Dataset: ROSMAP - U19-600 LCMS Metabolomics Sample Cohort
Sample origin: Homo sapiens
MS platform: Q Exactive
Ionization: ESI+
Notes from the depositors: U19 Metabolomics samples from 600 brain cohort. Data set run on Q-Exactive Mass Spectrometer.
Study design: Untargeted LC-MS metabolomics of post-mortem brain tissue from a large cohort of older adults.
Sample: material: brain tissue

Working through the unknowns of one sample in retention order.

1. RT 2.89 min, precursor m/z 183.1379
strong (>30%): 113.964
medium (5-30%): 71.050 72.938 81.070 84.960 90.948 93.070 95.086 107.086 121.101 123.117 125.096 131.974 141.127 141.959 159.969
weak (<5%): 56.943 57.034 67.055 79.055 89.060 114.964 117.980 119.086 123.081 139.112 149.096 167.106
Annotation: Ion C11H19O2+, likely [M+H]+ of C11H18O2; structure open. Some main peaks are unassigned, so the spectrum may be mixed.

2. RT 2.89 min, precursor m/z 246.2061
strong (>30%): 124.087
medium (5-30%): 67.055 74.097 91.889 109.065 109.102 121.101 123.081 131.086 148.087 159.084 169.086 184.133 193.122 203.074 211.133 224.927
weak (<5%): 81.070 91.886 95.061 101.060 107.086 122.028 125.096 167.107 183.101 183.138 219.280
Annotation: Best ion formula, uncertain: C13H28NO3+. A better scan would help confirm this.

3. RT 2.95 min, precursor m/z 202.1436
strong (>30%): 86.061 [C4H8NO+]
medium (5-30%): 71.086 [C5H11+] 87.044 [C4H7O2+] 87.064 99.081 [C6H11O+] 104.071 [C4H10NO2+ (loss of C6H10O)] 132.969 184.133 [C10H18NO2+ (loss of H2O)]
weak (<5%): 109.065 116.975 121.102 [C9H13+ (loss of CH7NO3)] 128.143 139.112 149.096 156.138 166.123 167.107 169.086 202.144 [C10H20NO3+ precursor]
Annotation: Tentatively GABA-C6:0, CCCCCC(=O)NCCCC(=O)O or a related isomer (C10H19NO3, [M+H]+). This structure is predicted, not taken from a compound database. Class: Carboxylic acids and derivatives. (p = 0.63).
Structure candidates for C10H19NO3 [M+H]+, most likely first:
  GABA-C6:0, CCCCCC(=O)NCCCC(=O)O (in silico): 63%
  4-(3-methylpentanoylamino)butanoic acid, CCC(C)CC(=O)NCCCC(=O)O: 4%
  other: 33%

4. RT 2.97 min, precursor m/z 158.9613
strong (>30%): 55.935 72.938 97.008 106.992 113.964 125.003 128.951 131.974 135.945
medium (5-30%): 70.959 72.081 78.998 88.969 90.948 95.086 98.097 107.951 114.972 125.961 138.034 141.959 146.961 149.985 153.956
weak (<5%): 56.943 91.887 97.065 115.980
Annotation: Reads as inorganic or metal-containing ion. (p = 0.80)

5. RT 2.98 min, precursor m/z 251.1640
strong (>30%): 93.070 [C7H9+] 101.060 [C5H9O2+] 114.066 133.101 [C10H13+] 151.112 [C10H15O+] 169.122 [C10H17O2+ (loss of C5H6O)] 251.164 [C15H23O3+ precursor]
medium (5-30%): 81.070 [C6H9+] 85.065 [C5H9O+] 95.086 [C7H11+] 99.044 [C5H7O2+] 105.070 [C8H9+] 107.086 [C8H11+] 109.065 [C7H9O+] 109.101 [C8H13+] 111.081 [C7H11O+] 123.081 [C8H11O+] 125.096 [C8H13O+] 134.104 135.080 [C9H11O+] 139.112 [C9H15O+] 157.101 [C12H13+ (loss of C3H10O3)] 175.112 [C12H15O+ (loss of C3H8O2)] 179.107 [C11H15O2+ (loss of C4H8O)] 197.117 [C11H17O3+ (loss of C4H6)] 215.128 216.131 233.153 [C15H21O2+ (loss of H2O)]
Annotation: Composition C15H23O3+; not identified further. (p = 1.00)

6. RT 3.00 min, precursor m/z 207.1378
strong (>30%): 84.960 93.070 [C7H9+] 99.045 [C5H7O2+] 121.065 [C8H9O+ (loss of C5H10O)] 125.986 133.101 [C10H13+ (loss of C3H6O2)] 143.997 149.060 [C9H9O2+ (loss of C4H10)] 149.096 [C10H13O+ (loss of C3H6O)] 153.091 [C9H13O2+ (loss of C4H6)] 207.138 [C13H19O2+ precursor]
medium (5-30%): 71.050 [C4H7O+] 81.070 [C6H9+] 91.055 [C7H7+] 102.971 105.070 [C8H9+] 106.042 [C7H6O+•] 107.086 [C8H11+] 109.065 [C7H9O+ (loss of C6H10O)] 119.086 [C9H11+ (loss of C4H8O2)] 123.081 [C8H11O+ (loss of C5H8O)] 125.060 [C7H9O2+ (loss of C6H10)] 131.086 [C10H11+ (loss of C3H8O2)] 163.112 [C11H15O+ (loss of C2H4O)] 165.127 [C11H17O+ (loss of C2H2O)] 173.132 177.055 184.969
Annotation: Composition C13H19O2+; not identified further. (p = 0.99).
Structure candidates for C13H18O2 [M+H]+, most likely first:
  CC1=CCC2(O1)C(C)=CC(=O)CC2(C)C: 6%
  3,5,5-trimethyl-4-[(E)-3-oxobut-1-enyl]cyclohex-3-en-1-one, CC(=O)C=CC1=C(C)CC(=O)CC1(C)C: 5%
  other: 89%

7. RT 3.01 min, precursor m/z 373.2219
strong (>30%): 109.101 [C8H13+] 119.086 [C9H11+] 135.117 [C10H15+] 175.148 [C13H19+] 193.159 [C13H21O+] 211.169 [C13H23O2+]
medium (5-30%): 74.097 81.070 [C6H9+] 83.050 [C5H7O+] 95.086 [C7H11+] 99.045 [C5H7O2+] 105.070 [C8H9+] 107.086 [C8H11+] 110.105 111.081 [C7H11O+] 121.101 [C9H13+] 123.081 [C8H11O+] 123.117 [C9H15+] 125.096 [C8H13O+] 133.101 [C10H13+] 136.120 137.096 [C9H13O+] 149.133 [C11H17+] 151.112 [C10H15O+] 151.148 [C11H19+] 176.151 194.162 212.173
Annotation: Ion C19H33O7+, likely [M+H]+ of C19H32O7; structure open. Class: Fatty Acyls. (p = 0.97).
Structure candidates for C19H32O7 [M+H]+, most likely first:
  CC1=CC(=O)CC(C)(C)C1CCC(C)OC1OC(CO)C(O)C(O)C1O: 12%
  other: 88%

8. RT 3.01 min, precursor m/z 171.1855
strong (>30%): 67.055 [C5H7+] 100.112 [C6H14N+ (loss of C4H9N)] 109.101 142.146
medium (5-30%): 72.081 [C4H10N+ (loss of C6H13N)] 83.086 [C6H11+ (loss of C4H12N2)] 86.097 [C5H12N+ (loss of C5H11N)] 89.071 95.086 110.105 111.081 113.108 [C6H13N2+ (loss of C4H10)] 119.086 130.966 137.096 143.150 148.977 155.107 171.186 [C10H23N2+ precursor]
weak (<5%): 55.055 [C4H7+] 71.050 88.953 89.940 93.070 [C7H9+ (loss of C3H14N2)] 101.116 107.951 128.143 [C8H18N+ (loss of C2H5N)] 150.014
Annotation: Ion C10H23N2+, likely [M+H]+ of C10H22N2; structure open. (p = 0.84)

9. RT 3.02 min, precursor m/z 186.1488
strong (>30%): 67.055 [C5H7+] 81.070 [C6H9+] 85.065 [C5H9O+] 123.117 [C9H15+ (loss of CH5NO2)] 133.101 [C10H13+ (loss of 2 H2O + NH3)]
medium (5-30%): 55.055 [C4H7+] 55.935 71.050 [C4H7O+] 72.081 82.074 83.086 [C6H11+] 91.055 [C7H7+ (loss of C3H13NO2)] 95.086 [C7H11+ (loss of C3H9NO2)] 99.081 [C6H11O+ (loss of C4H9NO)] 105.070 [C8H9+ (loss of C2H11NO2)] 107.086 [C8H11+ (loss of C2H9NO2)] 109.101 [C8H13+ (loss of C2H7NO2)] 128.951 151.112 [C10H15O+ (loss of H2O + NH3)] 163.940 169.122 [C10H17O2+ (loss of NH3)]
weak (<5%): 98.097 105.935 115.123 119.975 124.120 170.118 [C9H16NO2+ (loss of CH4)] 186.149 [C10H20NO2+ precursor]
Annotation: Ion C10H20NO2+, likely [M+NH4]+ of C10H16O2; structure open. (p = 0.80)

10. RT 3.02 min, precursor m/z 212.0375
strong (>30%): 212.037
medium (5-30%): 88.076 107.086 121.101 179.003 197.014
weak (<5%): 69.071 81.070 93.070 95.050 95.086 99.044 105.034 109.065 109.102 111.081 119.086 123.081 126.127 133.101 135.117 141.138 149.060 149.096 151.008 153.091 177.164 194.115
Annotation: Formula candidates: C9H10NO3S+ (score 0.72, explains 43%). The first would be C9H9NO3S as [M+H]+. If C9H10NO3S+: main product ions: 149.060 C9H9O2+, 109.065 C7H9O+, 105.034 C7H5O+, 99.044 C5H7O2+, 95.050 C6H7O+, 93.070 C7H9+, 81.070 C6H9+. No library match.

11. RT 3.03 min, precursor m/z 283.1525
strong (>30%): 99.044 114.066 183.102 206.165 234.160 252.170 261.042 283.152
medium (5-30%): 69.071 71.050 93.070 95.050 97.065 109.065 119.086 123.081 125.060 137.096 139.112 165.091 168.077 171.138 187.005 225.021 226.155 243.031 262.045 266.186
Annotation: Fragments with one fitting formula: 171.138 C10H19O2+, 168.077 C7H10N3O2+, 139.112 C9H15O+, 137.096 C9H13O+, 125.060 C7H9O2+, 123.081 C8H11O+, 119.086 C9H11+, 114.066 C4H8N3O+, 109.065 C7H9O+, 99.044 C5H7O2+, 97.065 C6H9O+, 95.050 C6H7O+, 93.070 C7H9+. No formula scored well. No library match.

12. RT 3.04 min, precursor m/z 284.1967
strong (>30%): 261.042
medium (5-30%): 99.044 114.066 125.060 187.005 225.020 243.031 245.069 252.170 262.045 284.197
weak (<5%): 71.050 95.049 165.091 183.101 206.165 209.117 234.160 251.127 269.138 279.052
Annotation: Best ion formula, uncertain: C14H26N3O3+. This ion alone may not settle the call. Some main peaks are unassigned, so the spectrum may be mixed.

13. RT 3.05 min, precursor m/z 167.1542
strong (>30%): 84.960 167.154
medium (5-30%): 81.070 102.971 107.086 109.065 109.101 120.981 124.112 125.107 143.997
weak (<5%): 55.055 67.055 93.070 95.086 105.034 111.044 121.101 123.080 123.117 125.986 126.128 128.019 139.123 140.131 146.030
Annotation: Best ion formula, uncertain: C10H19N2+. The call may need more than this one scan. Some main peaks are unassigned, so the spectrum may be mixed.

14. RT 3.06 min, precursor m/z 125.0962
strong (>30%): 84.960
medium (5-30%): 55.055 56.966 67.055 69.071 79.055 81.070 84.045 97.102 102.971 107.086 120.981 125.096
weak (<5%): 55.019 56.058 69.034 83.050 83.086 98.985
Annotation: Ion C8H13O+, likely [M+H]+ of C8H12O; structure open. Some main peaks are unassigned, so the spectrum may be mixed.

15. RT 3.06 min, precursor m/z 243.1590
strong (>30%): 71.050 [C4H7O+] 73.065 [C4H9O+] 81.070 [C6H9+] 93.070 [C7H9+] 95.086 [C7H11+] 97.065 [C6H9O+] 99.081 [C6H11O+] 165.127 [C11H17O+ (loss of C2H6O3)] 183.138 [C11H19O2+ (loss of C2H4O2)] 209.154
medium (5-30%): 85.066 [C5H9O+] 105.070 [C8H9+] 107.086 [C8H11+] 113.097 [C7H13O+] 119.086 [C9H11+] 121.101 [C9H13+] 123.081 [C8H11O+] 133.101 [C10H13+] 137.133 [C10H17+] 139.112 [C9H15O+] 147.117 [C11H15+ (loss of C2H8O4)] 151.112 [C10H15O+ (loss of C3H8O3)] 169.086 [C9H13O3+ (loss of C4H10O)] 173.133 183.101 [C10H15O3+ (loss of C3H8O)] 184.141 191.143 198.186
Annotation: Ion C13H23O4+, likely [M+H]+ of C13H22O4; structure open. (p = 0.89)

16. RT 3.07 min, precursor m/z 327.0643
strong (>30%): 224.037 [C10H10NO3S+]
medium (5-30%): 209.014 225.041 270.043 [C11H12NO5S+ (loss of C2H3NO)] 327.064 [C13H15N2O6S+ precursor]
weak (<5%): 95.050 99.044 163.008 226.033
Annotation: Ion C13H15N2O6S+, likely [M+H]+ of C13H14N2O6S; structure open. A better scan would help confirm this. (p = 0.89)

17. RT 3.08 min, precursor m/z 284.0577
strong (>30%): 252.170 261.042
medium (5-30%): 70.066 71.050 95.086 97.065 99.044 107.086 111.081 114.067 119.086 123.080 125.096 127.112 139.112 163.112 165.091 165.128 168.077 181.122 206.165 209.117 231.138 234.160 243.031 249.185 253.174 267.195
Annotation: Fragments with one fitting formula: 125.096 C8H13O+, 123.080 C8H11O+, 119.086 C9H11+, 111.081 C7H11O+, 107.086 C8H11+, 99.044 C5H7O2+, 97.065 C6H9O+, 95.086 C7H11+. No formula scored well. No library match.

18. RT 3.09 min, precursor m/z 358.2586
strong (>30%): 74.097
medium (5-30%): 95.086 [C7H11+] 99.044 [C5H7O2+] 109.065 [C7H9O+] 123.080 [C8H11O+] 125.096 [C8H13O+] 127.076 [C7H11O2+] 133.101 [C10H13+] 135.080 [C9H11O+] 149.096 [C10H13O+] 153.091 [C9H13O2+] 159.117 [C12H15+] 165.091 [C10H13O2+] 167.107 [C10H15O2+] 193.123 [C12H17O2+] 211.133 [C12H19O3+] 277.180 [C17H25O3+ (loss of C2H11NO2)] 295.190 [C17H27O4+ (loss of C2H9NO)]
weak (<5%): 93.070 [C7H9+] 97.065 [C6H9O+] 107.086 [C8H11+] 119.086 [C9H11+] 143.107 [C8H15O2+] 151.112 [C10H15O+] 155.107 [C9H15O2+] 201.127 219.139 305.173
Annotation: Best ion formula, uncertain: C19H36NO5+. (p = 0.81)

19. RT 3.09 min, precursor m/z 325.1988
strong (>30%): 325.198 [C16H30NaO5+ precursor]
medium (5-30%): 59.050 [C3H7O+] 117.091 [C6H13O2+] 125.096 [C8H13O+] 224.038
weak (<5%): 57.034 [C3H5O+] 83.050 [C5H7O+] 85.065 [C5H9O+] 93.070 [C7H9+] 95.049 [C6H7O+] 97.065 [C6H9O+] 99.044 [C5H7O2+] 107.086 [C8H11+] 109.065 [C7H9O+] 109.101 [C8H13+] 119.086 [C9H11+] 121.101 [C9H13+] 123.081 [C8H11O+] 125.060 [C7H9O2+] 127.075 [C7H11O2+] 135.117 [C10H15+] 143.106 [C8H15O2+] 149.096 [C10H13O+] 165.091 [C10H13O2+] 175.133 [C9H19O3+] 291.195 307.152 309.226
Annotation: Ion C16H30NaO5+, likely [M+Na]+ of C16H30O5; structure open. This ion alone may not settle the call. (p = 0.73)
